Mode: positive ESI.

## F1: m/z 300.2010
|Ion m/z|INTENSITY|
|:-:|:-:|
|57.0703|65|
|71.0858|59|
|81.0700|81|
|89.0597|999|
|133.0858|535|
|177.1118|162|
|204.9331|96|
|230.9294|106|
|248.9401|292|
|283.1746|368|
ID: Mass differences fit NH3 to 283.1746. Likely Hexaethylene glycol, OCCOCCOCCOCCOCCOCCO (C12H26O7, [M+NH4]+). Confidence 0.83. RT = 115 s.
Structure candidates for C12H26O7 [M+NH4]+, most likely first: 0.83 Hexaethylene glycol, OCCOCCOCCOCCOCCOCCO; 0.17 other

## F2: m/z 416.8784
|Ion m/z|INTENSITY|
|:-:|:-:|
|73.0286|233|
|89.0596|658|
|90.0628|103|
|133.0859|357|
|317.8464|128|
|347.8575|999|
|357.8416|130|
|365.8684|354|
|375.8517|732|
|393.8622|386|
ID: Reads as inorganic or metal-containing ion. Confidence 0.80. RT = 87 s

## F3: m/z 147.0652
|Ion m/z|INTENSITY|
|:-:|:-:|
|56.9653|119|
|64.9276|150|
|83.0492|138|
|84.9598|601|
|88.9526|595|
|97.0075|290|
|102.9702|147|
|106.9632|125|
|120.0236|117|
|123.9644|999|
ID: Mass differences fit CH2O2 + H2O to 83.0492. Ion C6H11O4+, likely [M+H]+ of C6H10O4; structure open. Some main peaks are unassigned, so the spectrum may be mixed. RT = 93 s

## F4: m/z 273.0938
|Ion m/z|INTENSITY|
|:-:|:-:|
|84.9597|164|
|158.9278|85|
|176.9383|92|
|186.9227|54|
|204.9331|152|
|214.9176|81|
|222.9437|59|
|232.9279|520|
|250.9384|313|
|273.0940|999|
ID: Reads as inorganic or metal-containing ion. Confidence 0.80. RT = 126 s

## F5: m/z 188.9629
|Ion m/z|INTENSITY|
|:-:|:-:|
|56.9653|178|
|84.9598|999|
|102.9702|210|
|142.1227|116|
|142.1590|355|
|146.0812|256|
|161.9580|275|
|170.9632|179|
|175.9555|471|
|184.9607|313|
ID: No confident formula. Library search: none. RT = 110 s

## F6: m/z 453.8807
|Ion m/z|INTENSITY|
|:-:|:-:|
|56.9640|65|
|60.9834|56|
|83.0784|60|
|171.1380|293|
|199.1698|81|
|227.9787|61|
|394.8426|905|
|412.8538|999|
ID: Reads as inorganic or metal-containing ion. Confidence 0.80. RT = 93 s

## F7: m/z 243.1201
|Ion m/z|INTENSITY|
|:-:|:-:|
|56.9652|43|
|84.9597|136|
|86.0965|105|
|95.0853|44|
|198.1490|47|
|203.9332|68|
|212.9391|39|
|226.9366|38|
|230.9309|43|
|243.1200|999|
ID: Fragments with one fitting formula: 86.0965 C5H12N+. Commonly read as 86.0965 (leucine or isoleucine immonium), though other structures fit. No confident formula. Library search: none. RT = 89 s

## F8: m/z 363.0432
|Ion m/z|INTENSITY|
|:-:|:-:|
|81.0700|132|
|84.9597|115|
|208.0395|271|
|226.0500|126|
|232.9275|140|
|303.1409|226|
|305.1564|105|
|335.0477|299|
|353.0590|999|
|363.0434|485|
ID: Mass differences fit CO to 335.0477. Fragments with one fitting formula: 81.0700 C6H9+. No confident formula. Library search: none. RT = 135 s

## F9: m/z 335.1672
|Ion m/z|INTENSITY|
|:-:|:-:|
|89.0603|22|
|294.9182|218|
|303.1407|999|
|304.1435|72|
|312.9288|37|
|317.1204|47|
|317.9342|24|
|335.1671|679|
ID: Mass differences fit CH4O to 303.1407. Ion C13H28NaO8+, likely [M+Na]+ of C13H28O8; structure open. Another ion of the same compound would help confirm this. Confidence 0.75. RT = 97 s

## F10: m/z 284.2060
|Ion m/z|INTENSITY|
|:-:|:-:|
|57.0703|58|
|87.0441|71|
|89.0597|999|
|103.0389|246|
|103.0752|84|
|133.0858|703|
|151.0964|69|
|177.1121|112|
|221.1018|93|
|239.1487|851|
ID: Mass differences fit C2H7N to 239.1487. [M+NH4]+ of C12H26O6; best candidate, uncertain: 3,6,9,12,15-Pentaoxaheptadecan-1-ol, CCOCCOCCOCCOCCOCCO. Confidence 0.52. RT = 53 s.
Structure candidates for C12H26O6 [M+NH4]+, most likely first: 0.52 3,6,9,12,15-Pentaoxaheptadecan-1-ol, CCOCCOCCOCCOCCOCCO; 0.48 other

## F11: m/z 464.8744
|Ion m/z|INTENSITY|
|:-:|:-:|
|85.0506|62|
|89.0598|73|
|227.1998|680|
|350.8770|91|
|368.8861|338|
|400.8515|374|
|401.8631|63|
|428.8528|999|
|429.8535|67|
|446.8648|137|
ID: Reads as inorganic or metal-containing ion. Confidence 0.80. RT = 136 s

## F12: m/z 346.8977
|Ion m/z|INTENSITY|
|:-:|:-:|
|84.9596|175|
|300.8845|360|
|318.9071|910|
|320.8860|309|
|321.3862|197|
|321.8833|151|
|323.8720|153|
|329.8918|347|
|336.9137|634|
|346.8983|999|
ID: Reads as inorganic or metal-containing ion. Confidence 0.80. RT = 81 s

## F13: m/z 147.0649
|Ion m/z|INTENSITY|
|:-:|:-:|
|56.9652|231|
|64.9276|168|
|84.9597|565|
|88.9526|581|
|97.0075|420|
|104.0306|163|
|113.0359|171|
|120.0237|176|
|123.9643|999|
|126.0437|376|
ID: Ion C6H11O4+, likely [M+H]+ of C6H10O4; structure open. Some main peaks are unassigned, so the spectrum may be mixed. RT = 45 s

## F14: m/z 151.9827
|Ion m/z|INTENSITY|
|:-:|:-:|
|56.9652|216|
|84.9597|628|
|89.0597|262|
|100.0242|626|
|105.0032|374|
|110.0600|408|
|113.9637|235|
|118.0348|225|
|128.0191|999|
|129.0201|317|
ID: No confident formula. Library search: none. RT = 47 s

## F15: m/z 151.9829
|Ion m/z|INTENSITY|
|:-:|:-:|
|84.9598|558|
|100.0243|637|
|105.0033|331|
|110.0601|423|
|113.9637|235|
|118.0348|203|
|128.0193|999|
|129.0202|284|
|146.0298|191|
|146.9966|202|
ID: No confident formula. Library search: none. RT = 95 s

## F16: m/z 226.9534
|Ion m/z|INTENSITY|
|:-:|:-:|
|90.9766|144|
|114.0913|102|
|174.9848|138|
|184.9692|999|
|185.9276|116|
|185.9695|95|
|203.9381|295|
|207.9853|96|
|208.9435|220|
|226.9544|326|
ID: Reads as inorganic or metal-containing ion. Confidence 0.80. RT = 50 s

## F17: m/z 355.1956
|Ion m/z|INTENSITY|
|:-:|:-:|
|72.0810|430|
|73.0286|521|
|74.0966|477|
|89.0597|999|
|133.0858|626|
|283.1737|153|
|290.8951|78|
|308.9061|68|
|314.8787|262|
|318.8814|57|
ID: Ion C15H31O9+, likely [M+H]+ of C15H30O9; structure open. A better scan would help confirm this. Confidence 0.92. RT = 84 s

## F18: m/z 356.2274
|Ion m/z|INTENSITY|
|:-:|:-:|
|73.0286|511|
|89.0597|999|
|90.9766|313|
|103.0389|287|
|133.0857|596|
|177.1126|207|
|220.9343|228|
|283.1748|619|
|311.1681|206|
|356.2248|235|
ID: Tentative composition C15H34NO8+. Another ion of the same compound would help confirm this. Confidence 0.88. RT = 134 s

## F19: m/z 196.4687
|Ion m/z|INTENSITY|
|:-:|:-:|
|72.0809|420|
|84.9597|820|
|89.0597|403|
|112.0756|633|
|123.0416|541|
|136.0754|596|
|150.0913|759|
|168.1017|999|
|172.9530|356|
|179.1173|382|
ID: No confident formula. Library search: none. RT = 56 s

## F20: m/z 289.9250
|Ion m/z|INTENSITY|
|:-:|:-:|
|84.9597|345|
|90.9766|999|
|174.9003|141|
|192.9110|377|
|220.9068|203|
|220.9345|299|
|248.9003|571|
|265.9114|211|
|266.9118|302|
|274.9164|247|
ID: Reads as inorganic or metal-containing ion. Confidence 0.80. RT = 122 s

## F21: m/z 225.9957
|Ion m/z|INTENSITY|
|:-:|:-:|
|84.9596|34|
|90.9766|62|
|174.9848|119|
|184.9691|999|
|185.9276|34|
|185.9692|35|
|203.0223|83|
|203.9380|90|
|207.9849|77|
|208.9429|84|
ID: Reads as inorganic or metal-containing ion. Confidence 0.80. RT = 58 s

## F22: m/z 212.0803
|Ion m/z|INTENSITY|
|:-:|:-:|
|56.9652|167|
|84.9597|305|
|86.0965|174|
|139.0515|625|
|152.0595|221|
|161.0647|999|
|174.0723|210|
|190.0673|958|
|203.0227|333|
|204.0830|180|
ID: Mass differences fit C2H4O2 to 152.0595. No confident formula. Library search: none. RT = 138 s

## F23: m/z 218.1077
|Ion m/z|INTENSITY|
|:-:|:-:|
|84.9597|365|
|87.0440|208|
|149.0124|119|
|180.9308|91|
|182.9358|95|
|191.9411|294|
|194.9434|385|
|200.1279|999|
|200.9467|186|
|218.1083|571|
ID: No confident formula. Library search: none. RT = 44 s

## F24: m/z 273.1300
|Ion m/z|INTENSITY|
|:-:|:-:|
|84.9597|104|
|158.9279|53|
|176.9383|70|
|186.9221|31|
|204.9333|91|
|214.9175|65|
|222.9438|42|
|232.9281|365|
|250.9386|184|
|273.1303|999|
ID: Reads as inorganic or metal-containing ion. Confidence 0.80. RT = 119 s

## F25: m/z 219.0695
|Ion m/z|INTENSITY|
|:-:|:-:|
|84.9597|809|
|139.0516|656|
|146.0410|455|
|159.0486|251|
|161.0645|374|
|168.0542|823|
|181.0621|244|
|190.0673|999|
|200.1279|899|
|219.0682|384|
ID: Mass differences fit C2H4O2 to 159.0486. No confident formula. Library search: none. RT = 145 s

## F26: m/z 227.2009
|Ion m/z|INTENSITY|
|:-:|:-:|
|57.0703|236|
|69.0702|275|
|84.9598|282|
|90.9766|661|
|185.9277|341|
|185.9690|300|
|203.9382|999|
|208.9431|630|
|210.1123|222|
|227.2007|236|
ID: Fragments with one fitting formula: 69.0702 C5H9+, 57.0703 C4H9+. No confident formula. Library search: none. RT = 78 s

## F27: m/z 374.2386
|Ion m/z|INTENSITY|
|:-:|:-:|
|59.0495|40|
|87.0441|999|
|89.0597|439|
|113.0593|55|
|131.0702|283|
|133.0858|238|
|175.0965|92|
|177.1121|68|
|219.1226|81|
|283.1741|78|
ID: Fragments with one fitting formula: 131.0702 C6H11O3+, 89.0597 C4H9O2+, 87.0441 C4H7O2+. Commonly read as 89.0597 (polyethylene glycol unit), though other structures fit. No confident formula. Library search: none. RT = 136 s

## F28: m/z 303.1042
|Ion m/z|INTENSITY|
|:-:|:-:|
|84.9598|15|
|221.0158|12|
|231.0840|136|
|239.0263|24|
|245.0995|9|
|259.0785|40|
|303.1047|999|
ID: Formula candidates: C17H19O3S+ (score 0.17, explains 63%). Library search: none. RT = 96 s

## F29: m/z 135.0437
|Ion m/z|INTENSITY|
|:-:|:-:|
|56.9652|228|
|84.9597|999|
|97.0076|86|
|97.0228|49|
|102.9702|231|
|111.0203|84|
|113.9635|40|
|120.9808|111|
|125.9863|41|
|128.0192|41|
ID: Reads as calcium adduct ion (CaC2H11N2O2+). Confidence 0.87. RT = 42 s

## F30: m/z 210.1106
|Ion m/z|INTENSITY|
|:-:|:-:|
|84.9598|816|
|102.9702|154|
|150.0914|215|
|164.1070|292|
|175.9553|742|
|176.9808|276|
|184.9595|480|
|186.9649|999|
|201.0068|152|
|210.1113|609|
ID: Fragments with one fitting formula: 164.1070 C10H14NO+, 150.0914 C9H12NO+. No confident formula. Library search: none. RT = 149 s

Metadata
Species: Homo sapiens
MS platform: Q Exactive
Study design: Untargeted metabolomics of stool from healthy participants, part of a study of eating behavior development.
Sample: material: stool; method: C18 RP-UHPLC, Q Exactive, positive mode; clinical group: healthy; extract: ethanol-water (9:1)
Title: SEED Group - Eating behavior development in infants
